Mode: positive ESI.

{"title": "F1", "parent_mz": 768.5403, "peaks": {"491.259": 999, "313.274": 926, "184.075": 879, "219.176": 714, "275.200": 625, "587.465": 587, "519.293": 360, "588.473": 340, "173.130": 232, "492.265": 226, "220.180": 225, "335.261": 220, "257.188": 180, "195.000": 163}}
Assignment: Mass differences fit C6H12O6 to 588.473. No confident formula. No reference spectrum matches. Eluted at 14.0 min.

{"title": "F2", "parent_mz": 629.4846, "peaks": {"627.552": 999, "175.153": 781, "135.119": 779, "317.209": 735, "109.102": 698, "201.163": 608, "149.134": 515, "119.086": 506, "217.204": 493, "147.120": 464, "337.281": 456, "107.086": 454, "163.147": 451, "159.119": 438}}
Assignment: Tentative composition C39H65O6+. Eluted at 15.5 min.

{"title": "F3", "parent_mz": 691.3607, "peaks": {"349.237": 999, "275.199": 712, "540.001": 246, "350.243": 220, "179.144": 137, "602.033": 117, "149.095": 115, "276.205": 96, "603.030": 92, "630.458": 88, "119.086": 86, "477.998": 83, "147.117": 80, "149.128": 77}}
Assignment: Tentative composition C33H55O15+. This spectrum alone may not be enough to confirm it. Eluted at 4.3 min.

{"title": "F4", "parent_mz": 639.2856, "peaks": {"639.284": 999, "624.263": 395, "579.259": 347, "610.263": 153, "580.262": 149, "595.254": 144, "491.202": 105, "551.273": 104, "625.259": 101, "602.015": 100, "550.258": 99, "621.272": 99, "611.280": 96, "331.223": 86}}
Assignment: Tentative composition C36H39N4O7+. Eluted at 8.6 min.
Peak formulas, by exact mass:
  639.284 C36H39N4O7+ (precursor)
  624.263 C35H36N4O7+•
  621.272 C36H37N4O6+
  551.273 C35H37NO5+•
  550.258 C30H36N3O7+

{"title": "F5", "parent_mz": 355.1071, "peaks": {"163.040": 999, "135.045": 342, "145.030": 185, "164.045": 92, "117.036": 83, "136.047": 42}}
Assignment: [M+H]+ of C16H18O9, probably Chlorogenic Acid, O=C(C=Cc1ccc(O)c(O)c1)OC1CC(O)(C(=O)O)CC(O)C1O. Class: Cinnamic acids and derivatives. Eluted at 0.6 min.
Ranked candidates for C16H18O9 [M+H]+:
  Chlorogenic Acid, O=C(C=Cc1ccc(O)c(O)c1)OC1CC(O)(C(=O)O)CC(O)C1O, p=0.86
  Cryptochlorogenic acid, O=C(C=Cc1ccc(O)c(O)c1)OC1C(O)CC(O)(C(=O)O)CC1O, p=0.04
  something else, p=0.10
Peak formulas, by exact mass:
  163.040 C9H7O3+ caffeoyl acylium
  145.030 C9H5O2+
  135.045 C8H7O2+ from *C=Cc1ccc(O)c(O)c1

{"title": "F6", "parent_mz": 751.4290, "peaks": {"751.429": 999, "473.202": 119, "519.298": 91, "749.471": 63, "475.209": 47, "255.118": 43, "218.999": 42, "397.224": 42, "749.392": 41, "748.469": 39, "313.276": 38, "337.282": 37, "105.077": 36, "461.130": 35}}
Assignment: Tentative composition C38H64NaO13+. Eluted at 8.0 min.
Peak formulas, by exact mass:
  751.429 C38H64NaO13+ (precursor)
  473.202 C20H34NaO11+
  313.276 C19H37O3+
  255.118 C20H15+
  218.999 C3H7O11+

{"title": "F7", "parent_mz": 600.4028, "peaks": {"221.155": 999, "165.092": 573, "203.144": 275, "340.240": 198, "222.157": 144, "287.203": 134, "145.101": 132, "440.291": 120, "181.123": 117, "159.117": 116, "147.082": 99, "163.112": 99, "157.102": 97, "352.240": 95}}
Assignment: Fragments with one fitting formula: 157.102 C12H13+, 145.101 C11H13+. No confident formula. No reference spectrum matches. Eluted at 12.6 min.

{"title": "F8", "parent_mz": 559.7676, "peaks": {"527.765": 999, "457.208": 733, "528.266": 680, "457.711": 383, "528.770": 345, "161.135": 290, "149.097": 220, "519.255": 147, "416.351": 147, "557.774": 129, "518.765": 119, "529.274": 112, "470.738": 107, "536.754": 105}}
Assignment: No confident formula. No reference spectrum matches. Eluted at 2.8 min.

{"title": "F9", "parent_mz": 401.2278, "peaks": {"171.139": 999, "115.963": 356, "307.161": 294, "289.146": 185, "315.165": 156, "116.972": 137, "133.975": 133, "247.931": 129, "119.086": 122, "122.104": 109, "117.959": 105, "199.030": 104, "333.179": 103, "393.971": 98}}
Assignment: Fragments with one fitting formula: 119.086 C9H11+. No confident formula. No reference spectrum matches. Eluted at 11.0 min.

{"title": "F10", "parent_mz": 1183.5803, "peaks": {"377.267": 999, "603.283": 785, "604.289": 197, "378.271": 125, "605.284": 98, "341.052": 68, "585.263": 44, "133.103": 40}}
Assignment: The ion is C54H96NaO22S2+. Another ion of the same compound would help confirm this. Eluted at 6.4 min.

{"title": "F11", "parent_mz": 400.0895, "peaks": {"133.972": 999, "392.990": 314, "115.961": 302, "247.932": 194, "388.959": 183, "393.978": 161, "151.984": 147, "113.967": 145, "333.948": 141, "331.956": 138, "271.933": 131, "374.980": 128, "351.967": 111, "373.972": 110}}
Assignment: Likely inorganic or metal-containing ion. Eluted at 0.8 min.

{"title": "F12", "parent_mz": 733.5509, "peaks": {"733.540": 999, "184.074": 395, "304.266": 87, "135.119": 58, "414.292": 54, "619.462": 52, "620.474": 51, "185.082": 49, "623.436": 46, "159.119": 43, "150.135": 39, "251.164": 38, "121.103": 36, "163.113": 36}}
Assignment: Fragments with one fitting formula: 163.113 C11H15O+, 135.119 C10H15+, 121.103 C9H13+. No confident formula. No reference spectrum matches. Eluted at 13.9 min.

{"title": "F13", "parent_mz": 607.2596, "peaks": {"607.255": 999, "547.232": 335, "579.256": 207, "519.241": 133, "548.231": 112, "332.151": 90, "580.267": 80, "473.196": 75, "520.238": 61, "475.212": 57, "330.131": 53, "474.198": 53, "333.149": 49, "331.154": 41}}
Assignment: Tentative composition C35H35N4O6+. Eluted at 9.8 min.
Peak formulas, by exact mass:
  607.255 C35H35N4O6+ (precursor)
  548.231 C34H32N2O5+•
  519.241 C32H31N4O3+
  475.212 C29H31O6+
  474.198 C34H24N3+
  473.196 C29H29O6+
  332.151 C18H22NO5+
  331.154 C17H21N3O4+•
  330.131 C25H16N+

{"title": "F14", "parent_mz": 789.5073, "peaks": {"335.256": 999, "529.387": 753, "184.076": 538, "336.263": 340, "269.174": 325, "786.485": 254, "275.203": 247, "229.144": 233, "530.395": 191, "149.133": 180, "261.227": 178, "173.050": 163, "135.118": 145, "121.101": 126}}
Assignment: Fragments with one fitting formula: 149.133 C11H17+, 135.118 C10H15+, 121.101 C9H13+. No confident formula. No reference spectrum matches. Eluted at 11.3 min.

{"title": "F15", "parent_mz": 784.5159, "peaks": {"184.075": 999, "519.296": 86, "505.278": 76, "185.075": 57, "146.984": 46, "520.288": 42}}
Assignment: A weak lead: PC 34:5;O2, C42H74NO10P, [M+H]+. Eluted at 14.2 min.
Peak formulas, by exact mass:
  184.075 C5H15NO4P+
  146.984 C4H4O4P+

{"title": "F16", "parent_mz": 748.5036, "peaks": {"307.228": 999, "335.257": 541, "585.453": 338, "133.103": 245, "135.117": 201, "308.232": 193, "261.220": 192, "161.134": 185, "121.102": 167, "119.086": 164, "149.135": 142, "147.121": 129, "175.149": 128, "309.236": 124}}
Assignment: Tentative composition C42H70NO10+. Eluted at 13.9 min.
Peak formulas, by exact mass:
  585.453 C37H61O5+
  307.228 C19H31O3+
  175.149 C13H19+
  161.134 C12H17+
  135.117 C10H15+
  121.102 C9H13+
  119.086 C9H11+

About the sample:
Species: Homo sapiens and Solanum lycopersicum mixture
MS platform: maXis
This injection: material: mixture of human serum (NIST SRM 1950), human fecal extracts and tomato seedling extract; extract: 70/30 methanol/water, SPE Oasis HLB; serum percent: 25
Study: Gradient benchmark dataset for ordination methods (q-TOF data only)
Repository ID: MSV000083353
